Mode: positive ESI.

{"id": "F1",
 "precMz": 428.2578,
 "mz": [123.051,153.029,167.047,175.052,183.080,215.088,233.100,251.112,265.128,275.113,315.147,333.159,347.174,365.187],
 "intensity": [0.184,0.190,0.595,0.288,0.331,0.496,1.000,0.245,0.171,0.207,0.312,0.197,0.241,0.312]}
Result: By mass alone: 153.029 C6H5N2O3+. Formula: undetermined. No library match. Observed at 85 s.

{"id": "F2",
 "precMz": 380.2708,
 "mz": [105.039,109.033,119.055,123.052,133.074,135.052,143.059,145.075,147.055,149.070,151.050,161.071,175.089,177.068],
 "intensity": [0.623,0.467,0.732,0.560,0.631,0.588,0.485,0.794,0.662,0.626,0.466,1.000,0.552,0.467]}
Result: Formula: undetermined. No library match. Observed at 90 s.

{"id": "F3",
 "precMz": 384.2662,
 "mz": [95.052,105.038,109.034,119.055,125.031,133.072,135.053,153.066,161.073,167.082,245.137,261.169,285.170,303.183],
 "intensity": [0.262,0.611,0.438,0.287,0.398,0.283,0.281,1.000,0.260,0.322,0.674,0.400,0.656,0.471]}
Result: By mass alone: 167.082 C8H11N2O2+, 153.066 C7H9N2O2+. Formula: undetermined. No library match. Observed at 97 s.

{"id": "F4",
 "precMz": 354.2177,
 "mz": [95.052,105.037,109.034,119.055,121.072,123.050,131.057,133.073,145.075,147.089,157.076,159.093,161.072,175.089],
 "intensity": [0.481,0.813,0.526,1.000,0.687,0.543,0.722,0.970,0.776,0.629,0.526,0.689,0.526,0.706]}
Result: Formula: undetermined. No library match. Observed at 111 s.

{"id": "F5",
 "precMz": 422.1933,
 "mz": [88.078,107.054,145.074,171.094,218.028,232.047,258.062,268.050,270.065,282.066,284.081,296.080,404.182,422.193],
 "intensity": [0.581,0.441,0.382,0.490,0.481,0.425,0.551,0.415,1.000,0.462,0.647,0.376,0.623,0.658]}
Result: Neutral losses: H2O to 404.182. Formula: undetermined. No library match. Observed at 113 s.

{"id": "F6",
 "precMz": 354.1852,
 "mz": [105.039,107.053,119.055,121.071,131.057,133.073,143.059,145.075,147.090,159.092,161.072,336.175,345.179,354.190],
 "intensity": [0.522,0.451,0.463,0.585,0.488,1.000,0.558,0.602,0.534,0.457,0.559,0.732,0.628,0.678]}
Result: Neutral losses: H2O to 336.175. Formula: undetermined. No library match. Observed at 124 s.

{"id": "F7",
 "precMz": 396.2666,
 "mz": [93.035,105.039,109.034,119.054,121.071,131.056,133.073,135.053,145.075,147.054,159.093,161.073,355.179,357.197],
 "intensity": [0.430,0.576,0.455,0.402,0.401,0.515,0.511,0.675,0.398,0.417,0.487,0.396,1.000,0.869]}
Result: Formula: undetermined. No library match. Observed at 125 s.

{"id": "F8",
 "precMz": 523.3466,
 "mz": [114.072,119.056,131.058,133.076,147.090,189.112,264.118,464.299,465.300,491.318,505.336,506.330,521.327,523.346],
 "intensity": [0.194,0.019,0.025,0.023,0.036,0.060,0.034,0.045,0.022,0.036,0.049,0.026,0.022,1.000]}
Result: Neutral losses: H2O to 505.336, CH4O to 491.318. Formula: undetermined. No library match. Observed at 127 s.

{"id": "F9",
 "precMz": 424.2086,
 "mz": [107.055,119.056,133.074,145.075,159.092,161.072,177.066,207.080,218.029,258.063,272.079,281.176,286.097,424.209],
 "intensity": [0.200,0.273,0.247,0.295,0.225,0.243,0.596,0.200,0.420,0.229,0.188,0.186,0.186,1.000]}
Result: Formula: undetermined. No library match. Observed at 140 s.

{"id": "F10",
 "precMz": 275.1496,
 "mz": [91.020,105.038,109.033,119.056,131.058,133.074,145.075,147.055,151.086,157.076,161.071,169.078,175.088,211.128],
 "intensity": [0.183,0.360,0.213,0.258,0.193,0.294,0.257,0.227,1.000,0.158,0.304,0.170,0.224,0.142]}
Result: Formula: undetermined. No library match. Observed at 156 s.

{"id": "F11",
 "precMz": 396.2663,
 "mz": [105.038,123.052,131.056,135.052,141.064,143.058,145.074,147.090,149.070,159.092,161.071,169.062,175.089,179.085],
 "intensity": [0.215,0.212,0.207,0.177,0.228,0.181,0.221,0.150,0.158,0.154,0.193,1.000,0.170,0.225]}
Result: Formula: undetermined. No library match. Observed at 165 s.

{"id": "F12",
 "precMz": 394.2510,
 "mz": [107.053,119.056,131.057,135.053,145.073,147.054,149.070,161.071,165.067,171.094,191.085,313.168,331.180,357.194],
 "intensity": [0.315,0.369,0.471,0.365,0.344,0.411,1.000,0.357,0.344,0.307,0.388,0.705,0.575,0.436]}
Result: Formula: undetermined. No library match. Observed at 173 s.

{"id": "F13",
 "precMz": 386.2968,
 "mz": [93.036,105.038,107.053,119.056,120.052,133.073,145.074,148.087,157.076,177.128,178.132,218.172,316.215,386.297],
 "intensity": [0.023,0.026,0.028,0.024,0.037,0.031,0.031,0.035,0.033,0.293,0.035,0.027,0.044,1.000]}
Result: By mass alone: 148.087 C8H10N3+. Formula: undetermined. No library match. Observed at 187 s.

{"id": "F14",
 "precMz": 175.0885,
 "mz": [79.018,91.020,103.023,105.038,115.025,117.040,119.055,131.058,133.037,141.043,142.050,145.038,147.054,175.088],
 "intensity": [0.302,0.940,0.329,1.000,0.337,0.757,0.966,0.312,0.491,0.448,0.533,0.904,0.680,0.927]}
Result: By mass alone: 79.018 C5H3O+. Formula: undetermined. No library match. Observed at 191 s.

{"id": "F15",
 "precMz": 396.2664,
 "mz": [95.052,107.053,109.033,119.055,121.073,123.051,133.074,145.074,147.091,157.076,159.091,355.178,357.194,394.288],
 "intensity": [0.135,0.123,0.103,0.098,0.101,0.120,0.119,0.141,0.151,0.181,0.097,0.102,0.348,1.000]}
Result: Formula: undetermined. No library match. Observed at 197 s.

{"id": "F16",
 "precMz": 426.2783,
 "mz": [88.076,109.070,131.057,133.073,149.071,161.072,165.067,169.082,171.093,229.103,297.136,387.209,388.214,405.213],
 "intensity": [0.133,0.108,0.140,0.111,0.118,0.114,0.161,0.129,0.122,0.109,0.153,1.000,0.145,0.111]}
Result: By mass alone: 88.076 C4H10NO+. Formula: undetermined. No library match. Observed at 215 s.

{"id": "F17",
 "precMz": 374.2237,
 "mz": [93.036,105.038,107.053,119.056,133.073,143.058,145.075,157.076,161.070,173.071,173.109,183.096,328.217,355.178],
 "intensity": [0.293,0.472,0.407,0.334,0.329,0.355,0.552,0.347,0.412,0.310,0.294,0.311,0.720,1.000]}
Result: Neutral losses: CH2O2 to 328.217. Formula: undetermined. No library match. Observed at 216 s.

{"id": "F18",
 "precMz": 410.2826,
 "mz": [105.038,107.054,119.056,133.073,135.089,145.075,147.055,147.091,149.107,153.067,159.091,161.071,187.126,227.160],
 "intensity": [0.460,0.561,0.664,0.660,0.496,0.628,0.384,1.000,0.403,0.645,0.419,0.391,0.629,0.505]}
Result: Formula: undetermined. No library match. Observed at 230 s.

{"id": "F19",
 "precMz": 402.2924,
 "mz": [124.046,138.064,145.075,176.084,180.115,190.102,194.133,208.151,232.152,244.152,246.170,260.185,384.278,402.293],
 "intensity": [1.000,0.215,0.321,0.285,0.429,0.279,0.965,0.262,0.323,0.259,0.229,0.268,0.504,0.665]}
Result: Formula: undetermined. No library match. Observed at 316 s.

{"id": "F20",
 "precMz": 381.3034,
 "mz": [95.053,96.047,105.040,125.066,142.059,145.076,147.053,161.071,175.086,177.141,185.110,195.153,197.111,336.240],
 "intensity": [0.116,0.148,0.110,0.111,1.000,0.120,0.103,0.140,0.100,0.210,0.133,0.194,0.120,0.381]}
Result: By mass alone: 145.076 C9H9N2+. Formula: undetermined. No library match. Observed at 354 s.

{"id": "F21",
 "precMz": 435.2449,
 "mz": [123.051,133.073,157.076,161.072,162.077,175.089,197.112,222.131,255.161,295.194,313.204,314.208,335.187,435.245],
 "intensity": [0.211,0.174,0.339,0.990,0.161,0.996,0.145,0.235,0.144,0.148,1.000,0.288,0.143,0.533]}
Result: Formula: undetermined. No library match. Observed at 370 s.

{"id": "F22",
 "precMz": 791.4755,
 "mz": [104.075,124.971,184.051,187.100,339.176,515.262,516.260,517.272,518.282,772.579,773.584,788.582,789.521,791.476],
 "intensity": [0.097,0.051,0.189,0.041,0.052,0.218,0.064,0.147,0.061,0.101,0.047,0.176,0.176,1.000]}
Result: Formula: undetermined. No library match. Observed at 513 s.

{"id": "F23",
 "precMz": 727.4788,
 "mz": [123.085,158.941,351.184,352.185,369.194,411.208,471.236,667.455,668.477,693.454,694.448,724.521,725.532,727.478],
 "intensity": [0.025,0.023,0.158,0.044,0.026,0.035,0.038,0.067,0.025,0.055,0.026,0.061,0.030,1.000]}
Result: Neutral losses: C2H4O2 to 667.455. Formula: undetermined. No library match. Observed at 583 s.

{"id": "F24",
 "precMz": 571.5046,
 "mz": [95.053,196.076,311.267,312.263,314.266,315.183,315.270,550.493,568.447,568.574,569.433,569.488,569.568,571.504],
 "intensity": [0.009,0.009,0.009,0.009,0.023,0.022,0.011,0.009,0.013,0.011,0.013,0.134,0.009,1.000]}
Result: Candidate ion formulas, none certain: C33H67N2O5+, score 0.10. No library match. Observed at 618 s.

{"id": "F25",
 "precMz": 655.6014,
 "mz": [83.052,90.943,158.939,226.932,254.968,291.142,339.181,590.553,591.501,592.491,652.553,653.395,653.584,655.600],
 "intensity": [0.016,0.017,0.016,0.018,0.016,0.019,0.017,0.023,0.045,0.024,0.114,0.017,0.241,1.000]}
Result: Likely inorganic or metal-containing ion. Estimated probability 0.80. Observed at 704 s.

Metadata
Species: Sarcophyton trocheliophorum
Instrument: maXis
Latitude and longitude as deposited: 7.31 N, 134.52 E
Extract: dichloromethane-methanol (1:1)
Method: C18 reverse phase, ESI positive, maXis
Material: soft coral crude extract
Setting: KB Channel
Project: Sarcophyton coral samples from Palau
